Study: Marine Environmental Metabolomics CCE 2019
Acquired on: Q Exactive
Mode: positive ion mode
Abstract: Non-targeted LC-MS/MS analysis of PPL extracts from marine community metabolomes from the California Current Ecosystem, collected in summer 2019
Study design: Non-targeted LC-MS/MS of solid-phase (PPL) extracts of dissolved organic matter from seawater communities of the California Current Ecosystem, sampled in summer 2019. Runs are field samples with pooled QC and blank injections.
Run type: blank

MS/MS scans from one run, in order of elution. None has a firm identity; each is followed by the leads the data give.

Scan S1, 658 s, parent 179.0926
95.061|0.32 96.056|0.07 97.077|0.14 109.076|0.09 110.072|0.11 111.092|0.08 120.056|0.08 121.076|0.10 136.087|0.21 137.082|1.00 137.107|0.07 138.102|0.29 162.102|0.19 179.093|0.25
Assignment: Likely formula C8H10N4O ([M+H]+, ion C8H11N4O+).
Fragment ions: 95.061: C5H7N2+ loss of C3H4N2O | 96.056: C4H6N3+ loss of C4H5NO | 97.077: C5H9N2+ loss of C3H2N2O | 109.076: C6H9N2+ loss of C2H2N2O | 110.072: C5H8N3+ loss of C3H3NO | 111.092: C6H11N2+ loss of C2N2O | 120.056: C6H6N3+ loss of C2H5NO | 121.076: C7H9N2+ loss of CH2N2O | 136.087: C7H10N3+ loss of HNCO | 137.082: C6H9N4+ loss of C2H2O | 179.093: C8H11N4O+ (precursor)

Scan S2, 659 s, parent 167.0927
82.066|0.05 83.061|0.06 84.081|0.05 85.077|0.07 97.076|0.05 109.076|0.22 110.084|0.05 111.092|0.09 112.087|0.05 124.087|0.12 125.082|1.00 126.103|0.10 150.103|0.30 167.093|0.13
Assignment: Likely formula C7H10N4O ([M+H]+, ion C7H11N4O+). Likely class: Organonitrogen compounds.
Ranked candidates for C7H10N4O [M+H]+: CC(=O)Nc1nc(C)nc(C)n1 (in silico) 0.09 | CC(=O)Nc1nnc(C)c(C)n1 (in silico) 0.05 | N-(4-amino-2-methylpyrimidin-5-yl)acetamide, CC(=O)Nc1cnc(C)nc1N 0.04 | none of these 0.82
Fragment ions: 82.066: C5H8N+ loss of C2H3N3O | 83.061: C4H7N2+ loss of C3H4N2O | 84.081: C5H10N+ loss of C2HN3O | 85.077: C4H9N2+ loss of C3H2N2O | 97.076: C5H9N2+ loss of C2H2N2O | 109.076: C6H9N2+ loss of CH2N2O | 111.092: C6H11N2+ loss of CN2O | 112.087: C5H10N3+ loss of C2HNO | 124.087: C6H10N3+ loss of HNCO | 125.082: C5H9N4+ loss of C2H2O | 167.093: C7H11N4O+ (precursor)

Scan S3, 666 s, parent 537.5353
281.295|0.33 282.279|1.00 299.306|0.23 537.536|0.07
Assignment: [M+H]+ of C34H68N2O2; probably N-[2-(hexadecanoylamino)ethyl]hexadecanamide, CCCCCCCCCCCCCCCC(=O)NCCNC(=O)CCCCCCCCCCCCCCC or a near isomer. Likely class: Fatty Acyls.
Ranked candidates for C34H68N2O2 [M+H]+: N-[2-(hexadecanoylamino)ethyl]hexadecanamide, CCCCCCCCCCCCCCCC(=O)NCCNC(=O)CCCCCCCCCCCCCCC 0.73 | 2-hexyl-N-[2-(2-hexyldecanoylamino)ethyl]decanamide, CCCCCCCCC(CCCCCC)C(=O)NCCNC(=O)C(CCCCCC)CCCCCCCC 0.04 | none of these 0.23
Fragment ions: 281.295: C18H37N2+ | 282.279: C18H36NO+ | 299.306: C18H39N2O+ | 537.536: C34H69N2O2+ (precursor)

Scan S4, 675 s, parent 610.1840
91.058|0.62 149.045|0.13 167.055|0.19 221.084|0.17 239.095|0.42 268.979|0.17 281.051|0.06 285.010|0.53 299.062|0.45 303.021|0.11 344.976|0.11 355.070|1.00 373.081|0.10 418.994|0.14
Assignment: Reads as siloxane background ion.

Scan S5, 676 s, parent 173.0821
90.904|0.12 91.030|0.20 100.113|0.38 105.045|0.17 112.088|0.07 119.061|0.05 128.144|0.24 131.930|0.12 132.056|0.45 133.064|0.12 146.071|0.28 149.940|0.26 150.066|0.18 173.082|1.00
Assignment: Ion formula C9H9N4+; adduct and structure open.

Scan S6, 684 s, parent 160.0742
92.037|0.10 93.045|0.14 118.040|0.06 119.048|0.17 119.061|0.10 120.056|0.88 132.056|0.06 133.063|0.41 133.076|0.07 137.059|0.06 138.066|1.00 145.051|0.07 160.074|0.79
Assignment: Losses from the precursor: HCN to 133.063. Low-mass fragments fit 132.056 C7H6N3+, 120.056 C6H6N3+, 119.061 C7H7N2+, 118.040 C6H4N3+, 93.045 C5H5N2+.

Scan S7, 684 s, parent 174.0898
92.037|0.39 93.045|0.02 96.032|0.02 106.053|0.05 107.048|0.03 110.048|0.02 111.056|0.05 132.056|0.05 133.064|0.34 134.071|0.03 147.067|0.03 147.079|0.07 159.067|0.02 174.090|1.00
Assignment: Losses from the precursor: HCN to 147.079. Low-mass fragments fit 134.071 C7H8N3+, 132.056 C7H6N3+.

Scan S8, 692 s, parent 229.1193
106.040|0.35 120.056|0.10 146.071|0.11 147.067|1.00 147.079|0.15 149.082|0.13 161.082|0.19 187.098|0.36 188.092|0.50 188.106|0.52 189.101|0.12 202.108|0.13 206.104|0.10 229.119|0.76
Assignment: Tentative composition C11H13N6+.
Fragment ions: 106.040: C5H4N3+ loss of C6H9N3 | 120.056: C6H6N3+ loss of C5H7N3 | 146.071: C8H8N3+ loss of C3H5N3 | 147.067: C7H7N4+ loss of C4H6N2 | 149.082: C7H9N4+ loss of C4H4N2 | 161.082: C8H9N4+ loss of C3H4N2 | 187.098: C10H11N4+ loss of CH2N2 | 188.106: C10H12N4+• | 229.119: C11H13N6+ (precursor)

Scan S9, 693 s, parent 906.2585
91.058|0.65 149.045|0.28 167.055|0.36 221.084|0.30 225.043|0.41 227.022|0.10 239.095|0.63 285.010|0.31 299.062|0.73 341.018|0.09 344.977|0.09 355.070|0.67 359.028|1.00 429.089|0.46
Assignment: Reads as siloxane background ion.

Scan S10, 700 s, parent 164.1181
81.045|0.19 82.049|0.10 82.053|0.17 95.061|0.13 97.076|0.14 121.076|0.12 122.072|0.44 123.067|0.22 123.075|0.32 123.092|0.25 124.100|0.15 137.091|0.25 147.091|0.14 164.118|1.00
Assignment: Ion formula C9H14N3+; adduct and structure open. This scan alone may not settle the call.
Fragment ions: 81.045: C4H5N2+ loss of C5H9N | 95.061: C5H7N2+ loss of C4H7N | 97.076: C5H9N2+ loss of C4H5N | 121.076: C7H9N2+ loss of C2H5N | 122.072: C6H8N3+ loss of C3H6 | 123.092: C7H11N2+ loss of C2H3N | 147.091: C9H11N2+ loss of NH3 | 164.118: C9H14N3+ (precursor)

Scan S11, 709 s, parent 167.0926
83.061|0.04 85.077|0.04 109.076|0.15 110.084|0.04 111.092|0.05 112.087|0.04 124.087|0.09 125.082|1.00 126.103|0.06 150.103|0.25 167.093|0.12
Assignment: Likely formula C7H10N4O ([M+H]+, ion C7H11N4O+).
Ranked candidates for C7H10N4O [M+H]+: CC(=O)Nc1nc(C)nc(C)n1 (in silico) 0.09 | CC(=O)Nc1nnc(C)c(C)n1 (in silico) 0.05 | N-(4-amino-2-methylpyrimidin-5-yl)acetamide, CC(=O)Nc1cnc(C)nc1N 0.04 | none of these 0.82
Fragment ions: 83.061: C4H7N2+ loss of C3H4N2O | 85.077: C4H9N2+ loss of C3H2N2O | 109.076: C6H9N2+ loss of CH2N2O | 111.092: C6H11N2+ loss of CN2O | 112.087: C5H10N3+ loss of C2HNO | 124.087: C6H10N3+ loss of HNCO | 125.082: C5H9N4+ loss of C2H2O | 167.093: C7H11N4O+ (precursor)

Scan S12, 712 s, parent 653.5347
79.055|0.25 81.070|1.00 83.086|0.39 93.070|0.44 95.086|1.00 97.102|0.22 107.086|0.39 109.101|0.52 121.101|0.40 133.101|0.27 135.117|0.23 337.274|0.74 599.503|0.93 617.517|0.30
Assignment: Tentative composition C39H73O7+.
Fragment ions: 79.055: C6H7+ | 81.070: C6H9+ | 83.086: C6H11+ | 93.070: C7H9+ | 95.086: C7H11+ | 97.102: C7H13+ | 107.086: C8H11+ | 109.101: C8H13+ | 121.101: C9H13+ | 133.101: C10H13+ | 135.117: C10H15+ | 337.274: C21H37O3+ | 599.503: C39H67O4+ loss of 3 H2O | 617.517: C39H69O5+ loss of 2 H2O

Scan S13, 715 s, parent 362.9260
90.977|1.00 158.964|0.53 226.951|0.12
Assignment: Probably not a sample metabolite as such: salt cluster ion, C5H5O10Na6+.

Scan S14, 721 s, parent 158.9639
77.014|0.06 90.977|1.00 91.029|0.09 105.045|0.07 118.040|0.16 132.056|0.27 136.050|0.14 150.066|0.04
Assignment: Reads as inorganic or metal-containing ion. This scan alone may not settle the call.

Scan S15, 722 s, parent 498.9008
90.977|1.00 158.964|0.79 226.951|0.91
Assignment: Probably not a sample metabolite as such: salt cluster ion, C7H3O10F6Na6+.

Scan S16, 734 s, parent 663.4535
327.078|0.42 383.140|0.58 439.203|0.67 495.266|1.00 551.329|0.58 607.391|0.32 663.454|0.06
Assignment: Likely Tris(2,4-di-tert-butylphenyl)phosphate, CC(C)(C)c1ccc(OP(=O)(Oc2ccc(C(C)(C)C)cc2C(C)(C)C)Oc2ccc(C(C)(C)C)cc2C(C)(C)C)c(C(C)(C)C)c1 (C42H63O4P, [M+H]+). Likely class: Organic phosphoric acids and derivatives.
Ranked candidates for C42H63O4P [M+H]+: Tris(2,4-di-tert-butylphenyl)phosphate, CC(C)(C)c1ccc(OP(=O)(Oc2ccc(C(C)(C)C)cc2C(C)(C)C)Oc2ccc(C(C)(C)C)cc2C(C)(C)C)c(C(C)(C)C)c1 0.76 | tris(3,5-ditert-butylphenyl) phosphate, CC(C)(C)c1cc(OP(=O)(Oc2cc(C(C)(C)C)cc(C(C)(C)C)c2)Oc2cc(C(C)(C)C)cc(C(C)(C)C)c2)cc(C(C)(C)C)c1 0.04 | none of these 0.20
Fragment ions: 327.078: C18H16O4P+ | 383.140: C22H24O4P+ | 439.203: C26H32O4P+ | 495.266: C30H40O4P+ loss of C12H24 | 551.329: C34H48O4P+ loss of C8H16 | 607.391: C38H56O4P+ loss of C4H8 | 663.454: C42H64O4P+ (precursor)

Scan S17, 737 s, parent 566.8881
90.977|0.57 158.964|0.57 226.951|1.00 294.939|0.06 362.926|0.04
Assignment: Reads as inorganic or metal-containing ion.

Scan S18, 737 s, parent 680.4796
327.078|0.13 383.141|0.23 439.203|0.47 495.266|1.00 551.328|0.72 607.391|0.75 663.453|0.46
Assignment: Likely Tris(2,4-di-tert-butylphenyl)phosphate, CC(C)(C)c1ccc(OP(=O)(Oc2ccc(C(C)(C)C)cc2C(C)(C)C)Oc2ccc(C(C)(C)C)cc2C(C)(C)C)c(C(C)(C)C)c1 (C42H63O4P, [M+NH4]+). Likely class: Organic phosphoric acids and derivatives.
Ranked candidates for C42H63O4P [M+NH4]+: Tris(2,4-di-tert-butylphenyl)phosphate, CC(C)(C)c1ccc(OP(=O)(Oc2ccc(C(C)(C)C)cc2C(C)(C)C)Oc2ccc(C(C)(C)C)cc2C(C)(C)C)c(C(C)(C)C)c1 0.84 | none of these 0.16
Fragment ions: 327.078: C18H16O4P+ | 383.141: C22H24O4P+ | 439.203: C26H32O4P+ | 495.266: C30H40O4P+ loss of C12H27N | 551.328: C34H48O4P+ loss of C8H19N | 607.391: C38H56O4P+ loss of C4H11N | 663.453: C42H64O4P+ loss of NH3

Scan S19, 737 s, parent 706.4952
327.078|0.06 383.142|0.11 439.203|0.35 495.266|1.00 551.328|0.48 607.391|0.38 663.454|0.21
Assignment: Tentative formulas, best first: C44H69NO4P+, score 0.09.

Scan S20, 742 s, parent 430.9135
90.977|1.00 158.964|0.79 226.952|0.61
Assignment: Probably not a sample metabolite as such: salt cluster ion, C6H6O12Na7+.

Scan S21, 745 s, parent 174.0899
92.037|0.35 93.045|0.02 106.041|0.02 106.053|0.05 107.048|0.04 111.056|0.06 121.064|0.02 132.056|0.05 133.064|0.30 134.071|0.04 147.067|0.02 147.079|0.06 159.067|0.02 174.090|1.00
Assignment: Losses from the precursor: HCN to 147.079. Low-mass fragments fit 134.071 C7H8N3+, 132.056 C7H6N3+.

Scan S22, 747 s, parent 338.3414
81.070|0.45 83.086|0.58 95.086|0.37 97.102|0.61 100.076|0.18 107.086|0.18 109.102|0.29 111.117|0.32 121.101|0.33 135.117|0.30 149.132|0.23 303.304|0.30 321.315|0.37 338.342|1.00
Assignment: Likely formula C22H43NO ([M+H]+, ion C22H44NO+). Likely class: Fatty Acyls.
Fragment ions: 81.070: C6H9+ | 83.086: C6H11+ | 95.086: C7H11+ | 97.102: C7H13+ | 100.076: C5H10NO+ | 107.086: C8H11+ | 109.102: C8H13+ | 111.117: C8H15+ | 121.101: C9H13+ | 135.117: C10H15+ | 149.132: C11H17+ loss of C11H27NO | 303.304: C22H39+ loss of H2O + NH3 | 321.315: C22H41O+ loss of NH3 | 338.342: C22H44NO+ (precursor)

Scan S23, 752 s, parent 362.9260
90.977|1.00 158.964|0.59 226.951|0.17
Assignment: Probably not a sample metabolite as such: salt cluster ion, C5H5O10Na6+.

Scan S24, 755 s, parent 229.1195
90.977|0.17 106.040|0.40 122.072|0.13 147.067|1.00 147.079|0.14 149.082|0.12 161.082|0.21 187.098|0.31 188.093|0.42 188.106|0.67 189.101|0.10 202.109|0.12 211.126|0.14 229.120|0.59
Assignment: Tentative composition C11H13N6+.
Fragment ions: 106.040: C5H4N3+ loss of C6H9N3 | 122.072: C6H8N3+ loss of C5H5N3 | 147.067: C7H7N4+ loss of C4H6N2 | 147.079: C8H9N3+• | 149.082: C7H9N4+ loss of C4H4N2 | 161.082: C8H9N4+ loss of C3H4N2 | 187.098: C10H11N4+ loss of CH2N2 | 188.106: C10H12N4+• | 202.109: C10H12N5+ loss of HCN | 229.120: C11H13N6+ (precursor)

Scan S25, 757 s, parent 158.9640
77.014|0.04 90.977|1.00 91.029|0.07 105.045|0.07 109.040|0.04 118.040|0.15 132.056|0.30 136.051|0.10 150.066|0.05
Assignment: Reads as inorganic or metal-containing ion. This scan alone may not settle the call.

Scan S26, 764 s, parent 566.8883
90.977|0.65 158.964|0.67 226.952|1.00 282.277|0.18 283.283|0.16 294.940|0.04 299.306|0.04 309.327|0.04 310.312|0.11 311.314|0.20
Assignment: Probably not a sample metabolite as such: salt cluster ion, C8O8F12Na5+.

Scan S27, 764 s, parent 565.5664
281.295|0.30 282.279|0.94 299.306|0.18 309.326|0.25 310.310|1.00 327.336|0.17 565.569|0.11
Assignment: [M+H]+ of C36H72N2O2; probably N-[2-(hexadecanoylamino)ethyl]octadecanamide, CCCCCCCCCCCCCCCCCC(=O)NCCNC(=O)CCCCCCCCCCCCCCC or a near isomer. Likely class: Fatty Acyls.
Ranked candidates for C36H72N2O2 [M+H]+: N-[2-(hexadecanoylamino)ethyl]octadecanamide, CCCCCCCCCCCCCCCCCC(=O)NCCNC(=O)CCCCCCCCCCCCCCC 0.73 | none of these 0.27
Fragment ions: 281.295: C18H37N2+ | 282.279: C18H36NO+ | 299.306: C18H39N2O+ | 309.326: C20H41N2+ | 310.310: C20H40NO+ | 327.336: C20H43N2O+ | 565.569: C36H73N2O2+ (precursor)

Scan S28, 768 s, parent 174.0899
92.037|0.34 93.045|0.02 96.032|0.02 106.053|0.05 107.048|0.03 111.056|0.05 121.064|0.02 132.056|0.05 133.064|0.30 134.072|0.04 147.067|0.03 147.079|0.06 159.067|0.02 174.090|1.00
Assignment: Losses from the precursor: HCN to 147.079. Low-mass fragments fit 134.072 C7H8N3+, 132.056 C7H6N3+.

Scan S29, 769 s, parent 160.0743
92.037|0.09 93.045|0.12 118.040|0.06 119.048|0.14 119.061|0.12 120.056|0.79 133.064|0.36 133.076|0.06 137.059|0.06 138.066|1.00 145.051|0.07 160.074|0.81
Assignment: Losses from the precursor: HCN to 133.064. Low-mass fragments fit 120.056 C6H6N3+, 119.061 C7H7N2+, 93.045 C5H5N2+.
